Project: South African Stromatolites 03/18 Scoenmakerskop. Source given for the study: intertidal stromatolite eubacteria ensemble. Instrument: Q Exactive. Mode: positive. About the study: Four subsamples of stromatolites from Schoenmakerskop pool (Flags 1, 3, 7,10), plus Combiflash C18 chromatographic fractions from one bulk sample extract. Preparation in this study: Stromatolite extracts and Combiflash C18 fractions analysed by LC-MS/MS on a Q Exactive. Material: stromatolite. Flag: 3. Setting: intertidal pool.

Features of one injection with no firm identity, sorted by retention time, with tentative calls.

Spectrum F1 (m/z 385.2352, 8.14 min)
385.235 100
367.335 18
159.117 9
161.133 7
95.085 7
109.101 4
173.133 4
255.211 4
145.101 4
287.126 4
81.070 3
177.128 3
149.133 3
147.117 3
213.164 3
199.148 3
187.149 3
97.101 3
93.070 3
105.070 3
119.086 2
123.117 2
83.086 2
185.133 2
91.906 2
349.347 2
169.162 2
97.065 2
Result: Best ion formula, uncertain: C22H34NaO4+. (p = 0.74).
Peak formulas, by exact mass: 385.235: precursor; 287.126: C15H20NaO4+ loss of C7H14; 255.211: C19H27+ loss of C3H7NaO4; 213.164: C16H21+ loss of C6H13NaO4; 199.148: C15H19+ loss of C7H15NaO4; 187.149: C14H19+ loss of C8H15NaO4; 185.133: C14H17+; 177.128: C12H17O+; 173.133: C13H17+; 161.133: C12H17+; 159.117: C12H15+; 149.133: C11H17+; 147.117: C11H15+; 145.101: C11H13+; 123.117: C9H15+; 119.086: C9H11+; 109.101: C8H13+; 105.070: C8H9+; 97.101: C7H13+; 97.065: C6H9O+; 95.085: C7H11+; 93.070: C7H9+; 83.086: C6H11+; 81.070: C6H9+

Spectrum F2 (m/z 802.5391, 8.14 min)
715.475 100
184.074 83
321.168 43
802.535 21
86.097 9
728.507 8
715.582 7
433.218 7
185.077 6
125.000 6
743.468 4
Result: Best ion formula, uncertain: C44H78NNaO8P+. This ion alone may not settle the call. (p = 0.76).
Peak formulas, by exact mass: 802.535: precursor; 321.168: C16H26NaO5+; 86.097: C5H12N+

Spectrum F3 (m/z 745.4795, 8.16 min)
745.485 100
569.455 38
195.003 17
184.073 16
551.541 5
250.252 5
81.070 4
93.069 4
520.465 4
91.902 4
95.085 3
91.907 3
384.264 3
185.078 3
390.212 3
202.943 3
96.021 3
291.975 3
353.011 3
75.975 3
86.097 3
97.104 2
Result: By mass alone: 95.085 C7H11+, 93.069 C7H9+, 86.097 C5H12N+, 81.070 C6H9+. No formula scored well. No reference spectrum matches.
